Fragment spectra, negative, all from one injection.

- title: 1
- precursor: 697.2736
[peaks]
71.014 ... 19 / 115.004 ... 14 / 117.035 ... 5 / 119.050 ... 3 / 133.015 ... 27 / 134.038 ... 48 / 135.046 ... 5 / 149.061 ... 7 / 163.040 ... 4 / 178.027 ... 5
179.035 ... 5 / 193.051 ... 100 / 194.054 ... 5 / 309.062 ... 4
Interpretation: By mass alone: 115.004 C4H3O4-, 71.014 C3H3O2-. Energy setting: 27.5.

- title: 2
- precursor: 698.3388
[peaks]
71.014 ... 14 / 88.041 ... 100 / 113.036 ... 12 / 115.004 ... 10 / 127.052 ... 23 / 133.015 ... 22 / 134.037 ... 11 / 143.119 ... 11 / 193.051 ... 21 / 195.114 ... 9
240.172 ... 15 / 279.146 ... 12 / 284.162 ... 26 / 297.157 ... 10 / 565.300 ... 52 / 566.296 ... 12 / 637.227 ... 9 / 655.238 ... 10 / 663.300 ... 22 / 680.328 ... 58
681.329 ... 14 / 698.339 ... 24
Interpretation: Precursor loses H2O to 680.328, C5H8O4 to 566.296. By mass alone: 143.119 C7H15N2O-, 127.052 C5H7N2O2-, 115.004 C4H3O4-, 113.036 C4H5N2O2-, 88.041 C3H6NO2-, 71.014 C3H3O2-. Energy setting: 27.5.

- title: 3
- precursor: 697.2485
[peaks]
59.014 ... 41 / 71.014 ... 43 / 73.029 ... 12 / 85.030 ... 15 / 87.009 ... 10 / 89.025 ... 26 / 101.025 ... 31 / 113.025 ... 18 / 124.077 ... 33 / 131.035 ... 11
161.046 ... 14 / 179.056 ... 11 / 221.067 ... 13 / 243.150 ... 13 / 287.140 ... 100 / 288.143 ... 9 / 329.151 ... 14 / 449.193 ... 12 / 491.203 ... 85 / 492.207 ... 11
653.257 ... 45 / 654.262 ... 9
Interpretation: Ranked ion formulas (unconfirmed): C31H41N2O16- 0.13. By mass alone: 124.077 C7H10NO-, 113.025 C5H5O3-, 101.025 C4H5O3-, 89.025 C3H5O3-, 87.009 C3H3O3-, 85.030 C4H5O2-, 73.029 C3H5O2-, 71.014 C3H3O2-, 59.014 C2H3O2-. Energy setting: 27.5.

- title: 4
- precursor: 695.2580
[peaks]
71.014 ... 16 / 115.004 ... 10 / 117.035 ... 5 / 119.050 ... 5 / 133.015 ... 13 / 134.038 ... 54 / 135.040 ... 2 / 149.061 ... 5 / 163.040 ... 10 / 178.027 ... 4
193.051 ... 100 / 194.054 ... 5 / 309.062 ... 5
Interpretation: Tentative composition C33H43O16-. (p = 0.78). Energy setting: 27.5.
Fragment ions: 309.062: C14H13O8-; 193.051: C10H9O4-; 163.040: C9H7O3-; 149.061: C9H9O2-; 134.038: C8H6O2-•; 133.015: C4H5O5-; 119.050: C8H7O-; 117.035: C8H5O-; 115.004: C4H3O4-; 71.014: C3H3O2-

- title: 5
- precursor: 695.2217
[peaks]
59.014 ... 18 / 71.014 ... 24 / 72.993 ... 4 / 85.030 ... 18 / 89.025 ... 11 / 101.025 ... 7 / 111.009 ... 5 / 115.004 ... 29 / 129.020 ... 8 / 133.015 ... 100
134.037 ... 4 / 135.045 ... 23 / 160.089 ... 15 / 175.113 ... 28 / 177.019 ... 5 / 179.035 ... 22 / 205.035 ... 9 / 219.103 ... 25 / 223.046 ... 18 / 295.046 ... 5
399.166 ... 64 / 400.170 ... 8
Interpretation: Ranked ion formulas (unconfirmed): C32H39O17- 0.40. By mass alone: 115.004 C4H3O4-, 101.025 C4H5O3-, 89.025 C3H5O3-, 85.030 C4H5O2-, 71.014 C3H3O2-, 59.014 C2H3O2-. Energy setting: 27.5.

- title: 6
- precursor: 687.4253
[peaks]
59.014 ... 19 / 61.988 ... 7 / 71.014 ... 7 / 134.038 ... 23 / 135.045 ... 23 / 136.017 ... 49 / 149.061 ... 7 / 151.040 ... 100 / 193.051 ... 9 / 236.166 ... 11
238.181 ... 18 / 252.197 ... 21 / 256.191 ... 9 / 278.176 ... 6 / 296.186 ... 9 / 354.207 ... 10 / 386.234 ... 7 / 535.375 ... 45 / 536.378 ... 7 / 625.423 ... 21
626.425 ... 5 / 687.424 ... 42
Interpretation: By mass alone: 71.014 C3H3O2-, 59.014 C2H3O2-. Energy setting: 27.5.

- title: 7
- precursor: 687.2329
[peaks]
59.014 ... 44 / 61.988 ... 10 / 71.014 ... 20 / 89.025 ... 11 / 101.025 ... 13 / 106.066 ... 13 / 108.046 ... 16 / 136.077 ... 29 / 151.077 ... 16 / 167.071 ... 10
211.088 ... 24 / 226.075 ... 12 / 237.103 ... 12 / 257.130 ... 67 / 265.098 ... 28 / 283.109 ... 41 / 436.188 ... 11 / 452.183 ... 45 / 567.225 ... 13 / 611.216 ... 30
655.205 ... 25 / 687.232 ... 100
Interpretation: By mass alone: 136.077 C8H10NO-, 108.046 C6H6NO-, 106.066 C7H8N-, 101.025 C4H5O3-, 89.025 C3H5O3-, 71.014 C3H3O2-, 59.014 C2H3O2-. Energy setting: 27.5.

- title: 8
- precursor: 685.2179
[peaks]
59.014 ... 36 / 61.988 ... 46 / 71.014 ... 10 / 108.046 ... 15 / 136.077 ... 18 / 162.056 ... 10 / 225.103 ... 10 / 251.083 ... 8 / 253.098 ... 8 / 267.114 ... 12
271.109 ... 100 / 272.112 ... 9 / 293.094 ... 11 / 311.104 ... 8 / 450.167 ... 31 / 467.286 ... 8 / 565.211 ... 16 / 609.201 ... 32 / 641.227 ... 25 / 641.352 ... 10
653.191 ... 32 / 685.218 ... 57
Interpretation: Ranked ion formulas (unconfirmed): C32H37N4O11S- 0.13. By mass alone: 136.077 C8H10NO-, 108.046 C6H6NO-, 71.014 C3H3O2-, 59.014 C2H3O2-. Energy setting: 27.5.

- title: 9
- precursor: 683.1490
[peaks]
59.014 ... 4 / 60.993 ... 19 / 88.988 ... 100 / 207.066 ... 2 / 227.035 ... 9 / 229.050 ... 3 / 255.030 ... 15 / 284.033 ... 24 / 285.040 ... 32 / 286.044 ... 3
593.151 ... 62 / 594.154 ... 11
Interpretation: Tentative composition C29H31O19-. (p = 0.59). Energy setting: 27.5.
Fragment ions: 593.151: C27H29O15- (loss of C2H2O4); 285.040: C15H9O6-; 284.033: C15H8O6-•; 227.035: C13H7O4-; 88.988: C2HO4-; 60.993: CHO3-

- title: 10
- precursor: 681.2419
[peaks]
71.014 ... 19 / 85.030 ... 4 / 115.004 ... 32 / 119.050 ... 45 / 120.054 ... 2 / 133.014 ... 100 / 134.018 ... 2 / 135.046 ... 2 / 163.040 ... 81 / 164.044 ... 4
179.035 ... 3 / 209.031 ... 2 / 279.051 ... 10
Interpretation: By mass alone: 115.004 C4H3O4-, 71.014 C3H3O2-. Energy setting: 27.5.

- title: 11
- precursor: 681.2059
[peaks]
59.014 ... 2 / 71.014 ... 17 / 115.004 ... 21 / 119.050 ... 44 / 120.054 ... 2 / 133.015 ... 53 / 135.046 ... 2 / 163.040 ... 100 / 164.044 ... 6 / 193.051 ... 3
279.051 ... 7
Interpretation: C31H37O17-; most likely C31H38O17 as [M-H]-. No structure assigned. (p = 0.74). Energy setting: 27.5.
Fragment ions: 279.051: C13H11O7-; 163.040: C9H7O3-; 133.015: C4H5O5-; 119.050: C8H7O-; 115.004: C4H3O4-; 71.014: C3H3O2-

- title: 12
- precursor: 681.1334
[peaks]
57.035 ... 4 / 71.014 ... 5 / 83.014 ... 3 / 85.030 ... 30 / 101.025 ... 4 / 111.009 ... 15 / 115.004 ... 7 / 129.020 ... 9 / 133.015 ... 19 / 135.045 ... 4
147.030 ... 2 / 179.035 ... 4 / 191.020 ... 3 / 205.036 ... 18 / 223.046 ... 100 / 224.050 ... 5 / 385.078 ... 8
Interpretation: Ranked ion formulas (unconfirmed): C29H29O19- 0.41. By mass alone: 115.004 C4H3O4-, 111.009 C5H3O3-, 85.030 C4H5O2-. Energy setting: 27.5.

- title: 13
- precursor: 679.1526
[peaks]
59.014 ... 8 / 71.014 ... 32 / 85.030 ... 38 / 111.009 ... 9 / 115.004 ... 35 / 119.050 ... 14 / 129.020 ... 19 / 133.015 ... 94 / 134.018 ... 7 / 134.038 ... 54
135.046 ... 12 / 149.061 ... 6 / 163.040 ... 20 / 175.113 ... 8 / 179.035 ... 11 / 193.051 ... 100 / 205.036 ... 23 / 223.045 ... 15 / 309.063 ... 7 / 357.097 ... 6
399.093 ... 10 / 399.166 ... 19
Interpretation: Tentative composition C30H31O18-. (p = 0.53). Energy setting: 27.5.
Fragment ions: 399.093: C17H19O11-; 357.097: C19H17O7-; 309.063: C14H13O8-; 223.045: C7H11O8-; 205.036: C7H9O7-; 193.051: C10H9O4-; 179.035: C9H7O4-; 175.113: C12H15O-; 163.040: C9H7O3-; 149.061: C9H9O2-; 135.046: C8H7O2-; 134.038: C8H6O2-•; 133.015: C4H5O5-; 129.020: C5H5O4-; 119.050: C8H7O-; 115.004: C4H3O4-; 111.009: C5H3O3-; 85.030: C4H5O2-; 71.014: C3H3O2-; 59.014: C2H3O2-

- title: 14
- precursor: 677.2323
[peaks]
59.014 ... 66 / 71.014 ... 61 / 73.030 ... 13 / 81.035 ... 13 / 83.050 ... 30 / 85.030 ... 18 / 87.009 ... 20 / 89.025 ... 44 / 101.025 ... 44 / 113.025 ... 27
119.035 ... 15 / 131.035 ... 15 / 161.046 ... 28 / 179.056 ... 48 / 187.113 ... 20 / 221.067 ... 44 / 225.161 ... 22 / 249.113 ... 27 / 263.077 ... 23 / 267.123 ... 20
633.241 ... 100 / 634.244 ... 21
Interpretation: Ranked ion formulas (unconfirmed): C29H41O18- 0.32. By mass alone: 113.025 C5H5O3-, 101.025 C4H5O3-, 89.025 C3H5O3-, 87.009 C3H3O3-, 85.030 C4H5O2-, 83.050 C5H7O-, 73.030 C3H5O2-, 71.014 C3H3O2-, 59.014 C2H3O2-. Energy setting: 27.5.

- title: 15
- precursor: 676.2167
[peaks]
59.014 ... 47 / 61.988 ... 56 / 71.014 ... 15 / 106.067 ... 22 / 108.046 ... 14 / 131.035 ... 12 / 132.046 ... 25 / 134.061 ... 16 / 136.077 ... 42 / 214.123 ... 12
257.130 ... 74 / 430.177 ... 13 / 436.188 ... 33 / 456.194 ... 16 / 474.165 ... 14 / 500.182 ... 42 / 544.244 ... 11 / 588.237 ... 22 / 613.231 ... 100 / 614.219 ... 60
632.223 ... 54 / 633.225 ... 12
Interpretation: By mass alone: 136.077 C8H10NO-, 108.046 C6H6NO-, 106.067 C7H8N-, 71.014 C3H3O2-, 59.014 C2H3O2-. Energy setting: 27.5.

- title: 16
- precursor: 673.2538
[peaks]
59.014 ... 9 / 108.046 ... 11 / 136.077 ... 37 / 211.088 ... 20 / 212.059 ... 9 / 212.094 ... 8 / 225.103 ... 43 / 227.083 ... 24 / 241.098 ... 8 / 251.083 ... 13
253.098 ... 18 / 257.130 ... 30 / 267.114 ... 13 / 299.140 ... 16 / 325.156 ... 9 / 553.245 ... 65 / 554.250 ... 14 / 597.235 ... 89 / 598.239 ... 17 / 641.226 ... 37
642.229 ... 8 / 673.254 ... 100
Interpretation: By mass alone: 136.077 C8H10NO-, 108.046 C6H6NO-, 59.014 C2H3O2-. Energy setting: 27.5.

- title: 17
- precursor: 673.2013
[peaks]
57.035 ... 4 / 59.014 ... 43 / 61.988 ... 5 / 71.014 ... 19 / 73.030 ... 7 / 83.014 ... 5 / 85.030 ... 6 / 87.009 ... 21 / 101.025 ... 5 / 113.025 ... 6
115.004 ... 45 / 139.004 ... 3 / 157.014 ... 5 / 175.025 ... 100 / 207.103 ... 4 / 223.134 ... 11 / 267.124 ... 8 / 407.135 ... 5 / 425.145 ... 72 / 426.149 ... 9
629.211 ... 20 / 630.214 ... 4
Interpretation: Ranked ion formulas (unconfirmed): C29H37O18- 0.29. By mass alone: 115.004 C4H3O4-, 113.025 C5H5O3-, 87.009 C3H3O3-, 85.030 C4H5O2-, 73.030 C3H5O2-, 71.014 C3H3O2-, 59.014 C2H3O2-. Energy setting: 27.5.

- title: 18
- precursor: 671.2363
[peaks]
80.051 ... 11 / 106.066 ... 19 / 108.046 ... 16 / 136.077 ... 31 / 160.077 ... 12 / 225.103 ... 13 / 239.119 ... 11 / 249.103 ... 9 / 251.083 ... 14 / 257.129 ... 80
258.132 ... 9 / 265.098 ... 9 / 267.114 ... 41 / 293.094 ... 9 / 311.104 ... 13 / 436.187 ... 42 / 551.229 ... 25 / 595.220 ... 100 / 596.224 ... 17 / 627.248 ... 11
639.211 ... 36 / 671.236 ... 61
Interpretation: Precursor loses CH4O to 639.211, CO2 to 627.248. By mass alone: 136.077 C8H10NO-, 108.046 C6H6NO-, 106.066 C7H8N-, 80.051 C5H6N-. Energy setting: 27.5.

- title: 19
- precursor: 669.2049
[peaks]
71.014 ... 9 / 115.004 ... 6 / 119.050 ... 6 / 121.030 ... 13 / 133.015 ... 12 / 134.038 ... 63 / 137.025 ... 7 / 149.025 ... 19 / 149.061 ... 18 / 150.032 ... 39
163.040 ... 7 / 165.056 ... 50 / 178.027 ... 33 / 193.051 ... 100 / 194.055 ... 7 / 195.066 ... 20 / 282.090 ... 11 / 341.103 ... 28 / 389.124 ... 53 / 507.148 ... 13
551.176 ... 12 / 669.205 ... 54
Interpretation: C30H37O17-; most likely C30H38O17 as [M-H]-. No structure assigned. (p = 0.84). Energy setting: 27.5.
Fragment ions: 669.205: C30H37O17- (precursor); 551.176: C26H31O13-; 389.124: C20H21O8-; 341.103: C19H17O6-; 282.090: C17H14O4-•; 195.066: C10H11O4-; 193.051: C10H9O4-; 178.027: C9H6O4-•; 165.056: C9H9O3-; 163.040: C9H7O3-; 150.032: C8H6O3-•; 149.061: C9H9O2-; 149.025: C8H5O3-; 137.025: C7H5O3-; 134.038: C8H6O2-•; 133.015: C4H5O5-; 121.030: C7H5O2-; 119.050: C8H7O-; 115.004: C4H3O4-; 71.014: C3H3O2-

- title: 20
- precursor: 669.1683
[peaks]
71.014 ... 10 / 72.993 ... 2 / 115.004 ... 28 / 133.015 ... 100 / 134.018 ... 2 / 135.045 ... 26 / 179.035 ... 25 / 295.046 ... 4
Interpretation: Tentative composition C29H33O18-. (p = 0.74). Energy setting: 27.5.
Fragment ions: 179.035: C9H7O4-; 135.045: C8H7O2-; 133.015: C4H5O5-; 115.004: C4H3O4-; 71.014: C3H3O2-

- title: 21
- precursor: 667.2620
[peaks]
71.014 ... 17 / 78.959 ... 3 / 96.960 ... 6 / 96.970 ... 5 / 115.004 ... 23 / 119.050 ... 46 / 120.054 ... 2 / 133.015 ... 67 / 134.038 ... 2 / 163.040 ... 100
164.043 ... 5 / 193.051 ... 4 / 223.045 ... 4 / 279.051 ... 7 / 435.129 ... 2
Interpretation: By mass alone: 115.004 C4H3O4-, 71.014 C3H3O2-. Energy setting: 27.5.

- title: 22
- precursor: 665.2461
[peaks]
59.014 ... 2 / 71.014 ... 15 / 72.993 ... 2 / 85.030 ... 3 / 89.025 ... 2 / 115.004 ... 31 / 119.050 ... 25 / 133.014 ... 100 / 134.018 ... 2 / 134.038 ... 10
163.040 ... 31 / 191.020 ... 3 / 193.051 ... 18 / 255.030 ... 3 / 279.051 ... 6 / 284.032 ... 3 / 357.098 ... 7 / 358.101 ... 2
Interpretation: C32H41O15-; most likely C32H42O15 as [M-H]-. No structure assigned. (p = 0.71). Energy setting: 27.5.
Fragment ions: 357.098: C19H17O7-; 279.051: C13H11O7-; 193.051: C10H9O4-; 163.040: C9H7O3-; 134.038: C8H6O2-•; 133.014: C4H5O5-; 119.050: C8H7O-; 115.004: C4H3O4-; 71.014: C3H3O2-

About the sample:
Organism listed for the study: Carica papaya
Acquired on: Q Exactive
Study: Reference metabolome of Carica papaya, several tissues, redundant spectra removed
